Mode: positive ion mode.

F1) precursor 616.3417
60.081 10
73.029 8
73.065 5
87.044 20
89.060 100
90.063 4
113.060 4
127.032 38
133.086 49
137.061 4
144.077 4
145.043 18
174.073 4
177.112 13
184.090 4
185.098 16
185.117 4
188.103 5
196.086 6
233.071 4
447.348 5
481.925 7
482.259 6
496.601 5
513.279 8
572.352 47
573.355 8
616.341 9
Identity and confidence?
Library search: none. Formula: undetermined. Precursor loses CO2 to 572.352. Fragments with one fitting formula: 89.060 C4H9O2+, 87.044 C4H7O2+, 60.081 C3H10N+. Commonly read as 89.060 (polyethylene glycol unit), though other structures fit. Observed at 3.9 min.

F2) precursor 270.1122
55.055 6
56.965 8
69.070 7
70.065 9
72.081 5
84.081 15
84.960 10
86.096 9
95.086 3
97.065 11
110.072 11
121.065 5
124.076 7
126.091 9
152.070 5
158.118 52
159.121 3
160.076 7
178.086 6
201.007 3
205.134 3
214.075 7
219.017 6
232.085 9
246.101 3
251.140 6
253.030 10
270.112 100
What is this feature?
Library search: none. Formula: undetermined. Fragments with one fitting formula: 158.118 C8H16NO2+, 97.065 C6H9O+, 84.081 C5H10N+. Commonly read as 84.081 (lysine or pipecolate immonium), though other structures fit. Observed at 1.8 min.

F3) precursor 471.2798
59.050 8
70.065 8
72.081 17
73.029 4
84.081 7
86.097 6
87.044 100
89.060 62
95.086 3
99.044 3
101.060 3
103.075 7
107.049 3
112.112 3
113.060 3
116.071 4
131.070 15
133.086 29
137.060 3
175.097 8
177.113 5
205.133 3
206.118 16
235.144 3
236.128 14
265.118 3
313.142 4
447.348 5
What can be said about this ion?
Tentative composition C21H43O11+. Estimated probability 0.81. Observed at 2.9 min.

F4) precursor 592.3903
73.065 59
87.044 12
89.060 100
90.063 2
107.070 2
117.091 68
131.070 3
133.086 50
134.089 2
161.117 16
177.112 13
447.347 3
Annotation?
Fragments: 117.091 C6H13O2+, 89.060 C4H9O2+. [M+NH4]+ of C26H54O13; best candidate, uncertain: CCOCCOCCOCCOCCOCCOCCOCCOCCOCCOCCOCCOCCO. Likely class: Organooxygen compounds. Estimated probability 0.62. Observed at 3.5 min.
Candidates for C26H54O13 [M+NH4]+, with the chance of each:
- CCOCCOCCOCCOCCOCCOCCOCCOCCOCCOCCOCCOCCO: 0.62
- other: 0.38

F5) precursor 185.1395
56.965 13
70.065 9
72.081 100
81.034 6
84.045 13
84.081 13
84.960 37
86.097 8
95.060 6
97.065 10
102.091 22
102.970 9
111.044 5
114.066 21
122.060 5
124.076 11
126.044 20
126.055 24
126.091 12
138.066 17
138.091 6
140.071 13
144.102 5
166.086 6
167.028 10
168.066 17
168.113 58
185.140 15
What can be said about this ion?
Fragment formulas: 168.113 C8H14N3O+, 114.066 C4H8N3O+, 102.091 C5H12NO+, 72.081 C4H10N+. Likely formula C8H16N4O ([M+H]+, ion C8H17N4O+). Estimated probability 0.87. Observed at 0.5 min.

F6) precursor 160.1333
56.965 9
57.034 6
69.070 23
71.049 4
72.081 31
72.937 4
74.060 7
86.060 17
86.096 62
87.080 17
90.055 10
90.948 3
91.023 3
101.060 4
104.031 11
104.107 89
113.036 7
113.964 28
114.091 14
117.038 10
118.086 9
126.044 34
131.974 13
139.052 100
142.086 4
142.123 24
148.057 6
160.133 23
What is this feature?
Main product ions: 104.107 C5H14NO+, 86.096 C5H12N+, 72.081 C4H10N+. The ion is C8H18NO2+. Estimated probability 1.00. Observed at 0.8 min.

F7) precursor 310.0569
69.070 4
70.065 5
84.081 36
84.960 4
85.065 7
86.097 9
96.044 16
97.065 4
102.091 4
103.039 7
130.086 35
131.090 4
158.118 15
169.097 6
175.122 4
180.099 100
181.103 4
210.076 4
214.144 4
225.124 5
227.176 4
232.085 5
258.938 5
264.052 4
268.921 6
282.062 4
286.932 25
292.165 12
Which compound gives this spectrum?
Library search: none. Formula: undetermined. Fragments with one fitting formula: 103.039 C4H7O3+, 86.097 C5H12N+, 84.081 C5H10N+. Commonly read as 84.081 (lysine or pipecolate immonium), though other structures fit. Observed at 1.9 min.

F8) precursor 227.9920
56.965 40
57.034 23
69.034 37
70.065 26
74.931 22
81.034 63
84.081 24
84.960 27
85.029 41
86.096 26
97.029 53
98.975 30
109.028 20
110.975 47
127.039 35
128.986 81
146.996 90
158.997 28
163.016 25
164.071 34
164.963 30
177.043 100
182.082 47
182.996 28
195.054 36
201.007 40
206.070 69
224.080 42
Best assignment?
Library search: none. Formula: undetermined. Observed at 2.3 min.

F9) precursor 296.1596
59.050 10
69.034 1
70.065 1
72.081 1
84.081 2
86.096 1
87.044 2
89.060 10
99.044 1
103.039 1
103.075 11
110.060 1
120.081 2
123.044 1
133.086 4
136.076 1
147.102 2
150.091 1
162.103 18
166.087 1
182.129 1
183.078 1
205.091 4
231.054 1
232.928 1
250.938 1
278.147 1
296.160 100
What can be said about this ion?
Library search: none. Candidate ion formulas, none certain: C14H22N3O4+ (81% of fragment height). Top candidate: [M+H]+ of C14H21N3O4. Assuming C14H22N3O4+: peaks explained: 162.103 C9H12N3+, 120.081 C8H10N+, 103.075 C5H11O2+, 87.044 C4H7O2+, 84.081 C5H10N+, 59.050 C3H7O+. Observed at 2.4 min.

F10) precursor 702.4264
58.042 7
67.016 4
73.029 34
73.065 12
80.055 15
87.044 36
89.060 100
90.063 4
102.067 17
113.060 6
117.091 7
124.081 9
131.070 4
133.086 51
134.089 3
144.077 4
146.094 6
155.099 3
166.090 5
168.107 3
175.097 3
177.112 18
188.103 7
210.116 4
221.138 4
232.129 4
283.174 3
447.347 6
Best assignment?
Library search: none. Formula: undetermined. Fragments with one fitting formula: 89.060 C4H9O2+, 87.044 C4H7O2+, 73.029 C3H5O2+. Commonly read as 89.060 (polyethylene glycol unit), though other structures fit. Observed at 4.8 min.

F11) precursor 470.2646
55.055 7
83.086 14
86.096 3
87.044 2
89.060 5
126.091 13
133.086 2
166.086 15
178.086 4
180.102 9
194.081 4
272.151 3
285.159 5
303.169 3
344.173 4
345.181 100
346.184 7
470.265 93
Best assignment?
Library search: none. Candidate ion formulas, none certain: C26H36N3O5+ (95% of fragment height). Fragments with one fitting formula: 83.086 C6H11+, 55.055 C4H7+. Observed at 3.7 min.

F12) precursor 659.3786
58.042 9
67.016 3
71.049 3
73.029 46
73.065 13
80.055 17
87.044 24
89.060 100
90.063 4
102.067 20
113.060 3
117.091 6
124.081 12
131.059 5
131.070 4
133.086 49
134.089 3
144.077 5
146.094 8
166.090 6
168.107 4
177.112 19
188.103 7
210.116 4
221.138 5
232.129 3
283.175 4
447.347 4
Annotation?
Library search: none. Formula: undetermined. Fragments with one fitting formula: 89.060 C4H9O2+, 87.044 C4H7O2+, 73.029 C3H5O2+. Commonly read as 89.060 (polyethylene glycol unit), though other structures fit. Observed at 4.9 min.

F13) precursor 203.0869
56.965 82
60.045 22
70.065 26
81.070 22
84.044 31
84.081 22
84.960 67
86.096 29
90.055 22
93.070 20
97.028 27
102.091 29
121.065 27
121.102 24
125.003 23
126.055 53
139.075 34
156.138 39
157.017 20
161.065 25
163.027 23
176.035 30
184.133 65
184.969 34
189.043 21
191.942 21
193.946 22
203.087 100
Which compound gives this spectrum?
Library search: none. Formula: undetermined. Fragments with one fitting formula: 102.091 C5H12NO+, 86.096 C5H12N+, 84.044 C4H6NO+. Commonly read as 86.096 (leucine or isoleucine immonium), 84.044 (glutamate or glutamine fragment), though other structures fit. Observed at 1.6 min.

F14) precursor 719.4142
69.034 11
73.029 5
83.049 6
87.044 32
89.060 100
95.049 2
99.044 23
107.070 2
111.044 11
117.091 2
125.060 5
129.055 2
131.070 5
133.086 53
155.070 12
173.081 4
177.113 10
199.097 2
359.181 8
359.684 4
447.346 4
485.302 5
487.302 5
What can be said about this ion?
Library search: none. Candidate ion formulas, none certain: C43H59O9+ (94% of fragment height). Top candidate: [M+H]+ of C43H58O9. Fragments with one fitting formula: 99.044 C5H7O2+, 89.060 C4H9O2+, 87.044 C4H7O2+. Commonly read as 89.060 (polyethylene glycol unit), though other structures fit. Observed at 3.2 min.

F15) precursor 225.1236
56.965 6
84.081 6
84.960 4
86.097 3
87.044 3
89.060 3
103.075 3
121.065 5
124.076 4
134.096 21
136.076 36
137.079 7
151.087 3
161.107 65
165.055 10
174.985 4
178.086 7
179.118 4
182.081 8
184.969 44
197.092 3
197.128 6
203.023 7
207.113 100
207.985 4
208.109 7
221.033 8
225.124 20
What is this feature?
Assigned ions: 207.113 C11H15N2O2+, 161.107 C10H13N2+. Likely formula C11H16N2O3 ([M+H]+, ion C11H17N2O3+). Estimated probability 0.71. Observed at 1.0 min.
Candidates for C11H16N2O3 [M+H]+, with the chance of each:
- Nifenalol, CC(C)NCC(O)c1ccc([N+](=O)[O-])cc1: 0.11
- other: 0.89

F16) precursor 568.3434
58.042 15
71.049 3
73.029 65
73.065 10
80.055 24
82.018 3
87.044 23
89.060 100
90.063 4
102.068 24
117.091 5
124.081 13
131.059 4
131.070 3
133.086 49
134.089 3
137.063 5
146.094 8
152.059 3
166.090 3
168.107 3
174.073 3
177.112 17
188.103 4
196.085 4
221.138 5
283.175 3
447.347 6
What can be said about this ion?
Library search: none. Formula: undetermined. Fragments with one fitting formula: 89.060 C4H9O2+, 87.044 C4H7O2+, 73.029 C3H5O2+. Commonly read as 89.060 (polyethylene glycol unit), though other structures fit. Observed at 4.9 min.

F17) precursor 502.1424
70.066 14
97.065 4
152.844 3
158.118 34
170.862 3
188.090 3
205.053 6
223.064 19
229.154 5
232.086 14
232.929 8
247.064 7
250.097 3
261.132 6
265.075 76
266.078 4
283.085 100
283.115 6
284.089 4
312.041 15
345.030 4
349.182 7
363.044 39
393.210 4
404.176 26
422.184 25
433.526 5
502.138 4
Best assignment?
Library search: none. Candidate ion formulas, none certain: C27H24N3O5S+ (85% of fragment height). Fragments with one fitting formula: 158.118 C8H16NO2+, 70.066 C4H8N+. Observed at 1.9 min.

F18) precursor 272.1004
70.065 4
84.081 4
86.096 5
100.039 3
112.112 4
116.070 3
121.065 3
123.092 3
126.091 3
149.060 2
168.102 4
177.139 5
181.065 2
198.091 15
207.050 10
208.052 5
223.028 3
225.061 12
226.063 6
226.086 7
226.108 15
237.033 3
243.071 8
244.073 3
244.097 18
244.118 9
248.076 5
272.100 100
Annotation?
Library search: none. Formula: undetermined. Fragments with one fitting formula: 86.096 C5H12N+, 84.081 C5H10N+, 70.065 C4H8N+. Commonly read as 86.096 (leucine or isoleucine immonium), 84.081 (lysine or pipecolate immonium), 70.065 (proline immonium), though other structures fit. Observed at 2.6 min.

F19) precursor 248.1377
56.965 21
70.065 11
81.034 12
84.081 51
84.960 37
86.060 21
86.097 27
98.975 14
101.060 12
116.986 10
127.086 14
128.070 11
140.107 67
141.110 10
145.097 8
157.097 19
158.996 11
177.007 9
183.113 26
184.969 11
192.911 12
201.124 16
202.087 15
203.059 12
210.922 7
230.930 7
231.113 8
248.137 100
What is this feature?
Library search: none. Formula: undetermined. Fragments with one fitting formula: 140.107 C8H14NO+, 86.097 C5H12N+, 84.081 C5H10N+. Commonly read as 86.097 (leucine or isoleucine immonium), 84.081 (lysine or pipecolate immonium), though other structures fit. Observed at 2.0 min.

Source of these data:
Source: Homo sapiens
MS platform: Q Exactive
Study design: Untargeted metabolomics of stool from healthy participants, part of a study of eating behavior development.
Material: stool
Clinical group: healthy
Method: C18 RP-UHPLC, Q Exactive, positive mode
Extract: ethanol-water (9:1)
Data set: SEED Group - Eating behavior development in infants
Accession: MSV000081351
